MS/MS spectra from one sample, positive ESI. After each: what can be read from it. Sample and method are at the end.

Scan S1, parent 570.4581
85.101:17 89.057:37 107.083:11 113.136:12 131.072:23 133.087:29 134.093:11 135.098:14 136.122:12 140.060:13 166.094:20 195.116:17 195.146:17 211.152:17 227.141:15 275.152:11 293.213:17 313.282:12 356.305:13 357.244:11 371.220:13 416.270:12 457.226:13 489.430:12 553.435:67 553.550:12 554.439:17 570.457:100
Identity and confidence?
Best ion formula, uncertain: C29H64NO9+. This spectrum alone may not be enough to confirm it. RT 411 s.

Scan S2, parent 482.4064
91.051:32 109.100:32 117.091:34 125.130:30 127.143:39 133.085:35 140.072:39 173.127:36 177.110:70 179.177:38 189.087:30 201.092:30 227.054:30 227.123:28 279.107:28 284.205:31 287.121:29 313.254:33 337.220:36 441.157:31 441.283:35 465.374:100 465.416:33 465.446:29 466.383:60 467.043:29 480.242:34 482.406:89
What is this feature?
Best ion formula, uncertain: C25H56NO7+. A better scan would help confirm this. Much of the strong signal is not assigned to this ion. RT 412 s.

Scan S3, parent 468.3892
89.059:20 99.117:4[C7H15+] 111.115:4 133.085:12 177.112:11 195.123:4 221.137:4 257.246:5[C16H33O2+] 283.177:6 301.276:4 412.942:3 451.364:100[C24H51O7+] 451.430:3 451.467:5 452.364:29 453.373:4 468.387:44[C24H54NO7+ (precursor)]
Best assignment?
Best ion formula, uncertain: C24H54NO7+. A better scan would help confirm this. (p = 0.72). RT 414 s.
Possible structures for C24H50O7 [M+NH4]+ (probability): Hexaethylene glycol monododecyl ether, CCCCCCCCCCCCOCCOCCOCCOCCOCCOCCO 0.24; something else 0.76

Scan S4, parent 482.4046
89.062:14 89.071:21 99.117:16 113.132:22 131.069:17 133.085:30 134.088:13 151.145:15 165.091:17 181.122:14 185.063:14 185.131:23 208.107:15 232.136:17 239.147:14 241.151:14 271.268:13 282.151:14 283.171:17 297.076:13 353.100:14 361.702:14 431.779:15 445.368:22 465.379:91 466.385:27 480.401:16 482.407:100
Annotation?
Best ion formula, uncertain: C25H56NO7+. This spectrum alone may not be enough to confirm it. RT 414 s.

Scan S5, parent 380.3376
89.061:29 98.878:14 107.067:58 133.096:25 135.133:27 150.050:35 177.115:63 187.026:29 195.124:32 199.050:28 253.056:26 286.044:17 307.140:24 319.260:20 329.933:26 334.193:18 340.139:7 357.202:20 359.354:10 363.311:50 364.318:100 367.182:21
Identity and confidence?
Best ion formula, uncertain: C20H46NO5+. Much of the strong signal is not assigned to this ion. RT 417 s.

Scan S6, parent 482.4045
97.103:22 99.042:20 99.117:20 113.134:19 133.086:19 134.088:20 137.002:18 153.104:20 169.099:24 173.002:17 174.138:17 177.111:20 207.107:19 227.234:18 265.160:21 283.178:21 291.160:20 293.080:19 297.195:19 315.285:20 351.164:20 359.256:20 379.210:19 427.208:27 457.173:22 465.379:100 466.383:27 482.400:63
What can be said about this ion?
Fragments with one fitting formula: 133.086 C6H13O3+, 99.117 C7H15+. RT 417 s.

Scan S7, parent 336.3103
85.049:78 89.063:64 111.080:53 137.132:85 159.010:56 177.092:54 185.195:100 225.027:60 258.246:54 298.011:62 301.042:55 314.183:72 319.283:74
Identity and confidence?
Ion formula C18H42NO4+; adduct and structure open. A better scan would help confirm this. RT 417 s.

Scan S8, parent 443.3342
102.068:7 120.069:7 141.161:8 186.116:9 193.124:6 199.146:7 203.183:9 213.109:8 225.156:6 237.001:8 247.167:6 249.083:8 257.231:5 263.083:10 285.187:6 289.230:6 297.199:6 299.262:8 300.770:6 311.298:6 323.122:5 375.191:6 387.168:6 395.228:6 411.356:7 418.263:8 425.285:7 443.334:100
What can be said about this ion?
Best ion formula, uncertain: C23H48NaO6+. This ion alone may not settle the call. RT 417 s.

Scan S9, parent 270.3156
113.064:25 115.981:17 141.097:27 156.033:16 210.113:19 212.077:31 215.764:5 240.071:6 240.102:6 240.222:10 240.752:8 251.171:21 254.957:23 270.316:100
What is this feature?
Best ion formula, uncertain: C18H40N+. Much of the strong signal is not assigned to this ion. RT 417 s.

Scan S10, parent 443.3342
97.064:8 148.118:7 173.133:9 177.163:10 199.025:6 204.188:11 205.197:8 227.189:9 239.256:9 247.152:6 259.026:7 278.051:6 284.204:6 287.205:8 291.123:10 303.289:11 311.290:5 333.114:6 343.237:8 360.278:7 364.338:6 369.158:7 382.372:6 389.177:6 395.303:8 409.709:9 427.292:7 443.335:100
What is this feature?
Best ion formula, uncertain: C23H48NaO6+. This ion alone may not settle the call. RT 418 s.

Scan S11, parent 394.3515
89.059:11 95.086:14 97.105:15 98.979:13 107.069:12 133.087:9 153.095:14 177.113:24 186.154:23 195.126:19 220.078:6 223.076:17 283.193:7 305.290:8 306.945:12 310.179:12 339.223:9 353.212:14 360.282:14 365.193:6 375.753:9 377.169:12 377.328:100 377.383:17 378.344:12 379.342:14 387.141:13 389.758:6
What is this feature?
Best ion formula, uncertain: C21H48NO5+. A better scan would help confirm this. Much of the strong signal is not assigned to this ion. RT 419 s.

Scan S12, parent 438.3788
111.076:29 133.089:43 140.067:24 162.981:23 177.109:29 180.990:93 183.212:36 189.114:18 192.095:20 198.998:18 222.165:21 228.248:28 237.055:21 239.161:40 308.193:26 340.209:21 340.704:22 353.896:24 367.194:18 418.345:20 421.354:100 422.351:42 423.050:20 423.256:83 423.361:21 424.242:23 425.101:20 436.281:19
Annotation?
Best ion formula, uncertain: C23H52NO6+. A better scan would help confirm this. Much of the strong signal is not assigned to this ion. RT 420 s.

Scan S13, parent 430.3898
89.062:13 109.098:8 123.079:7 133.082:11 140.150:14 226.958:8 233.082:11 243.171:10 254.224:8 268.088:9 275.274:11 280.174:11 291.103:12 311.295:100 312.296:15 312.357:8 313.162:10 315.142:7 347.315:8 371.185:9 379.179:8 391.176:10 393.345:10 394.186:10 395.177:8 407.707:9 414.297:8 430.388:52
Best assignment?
Best ion formula, uncertain: C25H52NO4+. RT 422 s.

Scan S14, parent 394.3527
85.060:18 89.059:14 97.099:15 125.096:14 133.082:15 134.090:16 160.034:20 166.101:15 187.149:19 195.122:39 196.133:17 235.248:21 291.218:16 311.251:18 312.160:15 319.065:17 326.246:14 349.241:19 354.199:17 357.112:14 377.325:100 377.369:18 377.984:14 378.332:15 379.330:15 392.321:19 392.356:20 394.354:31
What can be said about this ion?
Best ion formula, uncertain: C21H48NO5+. A better scan would help confirm this. Much of the strong signal is not assigned to this ion. RT 422 s.

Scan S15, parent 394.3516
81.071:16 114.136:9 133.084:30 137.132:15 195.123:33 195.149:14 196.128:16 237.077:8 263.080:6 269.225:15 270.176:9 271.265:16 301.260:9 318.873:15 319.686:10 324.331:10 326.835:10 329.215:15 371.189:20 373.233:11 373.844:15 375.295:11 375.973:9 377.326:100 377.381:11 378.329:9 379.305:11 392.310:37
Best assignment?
Best ion formula, uncertain: C21H48NO5+. A better scan would help confirm this. Much of the strong signal is not assigned to this ion. RT 424 s.

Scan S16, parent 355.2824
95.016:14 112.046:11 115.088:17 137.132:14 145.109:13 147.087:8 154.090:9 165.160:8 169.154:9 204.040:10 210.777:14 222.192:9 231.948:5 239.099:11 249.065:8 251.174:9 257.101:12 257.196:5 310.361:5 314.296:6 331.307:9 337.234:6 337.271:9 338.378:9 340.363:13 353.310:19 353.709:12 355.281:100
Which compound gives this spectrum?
Best ion formula, uncertain: C19H40NaO4+. This ion alone may not settle the call. Much of the strong signal is not assigned to this ion. RT 424 s.

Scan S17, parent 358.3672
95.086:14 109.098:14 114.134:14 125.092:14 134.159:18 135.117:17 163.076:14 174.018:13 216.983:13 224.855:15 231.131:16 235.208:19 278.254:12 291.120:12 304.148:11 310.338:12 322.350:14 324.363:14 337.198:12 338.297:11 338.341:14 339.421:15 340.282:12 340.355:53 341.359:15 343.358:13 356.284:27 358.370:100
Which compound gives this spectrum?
Fragments with one fitting formula: 135.117 C10H15+, 95.086 C7H11+. RT 425 s.

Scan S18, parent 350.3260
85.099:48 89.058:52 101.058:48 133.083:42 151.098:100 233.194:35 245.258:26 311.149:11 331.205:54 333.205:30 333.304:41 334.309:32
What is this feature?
Best ion formula, uncertain: C19H44NO4+. A better scan would help confirm this. RT 425 s.

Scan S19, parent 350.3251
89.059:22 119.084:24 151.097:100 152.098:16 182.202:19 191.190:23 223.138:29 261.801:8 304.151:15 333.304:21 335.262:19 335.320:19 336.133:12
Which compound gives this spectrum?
Best ion formula, uncertain: C19H44NO4+. A better scan would help confirm this. RT 430 s.

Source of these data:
Organism: Homo sapiens
Mass spectrometer: maXis
This injection: method: C18 reverse phase, ESI positive, maXis; extract: ethanol-water (1:1); clinical group: healthy; material: skin swab
Data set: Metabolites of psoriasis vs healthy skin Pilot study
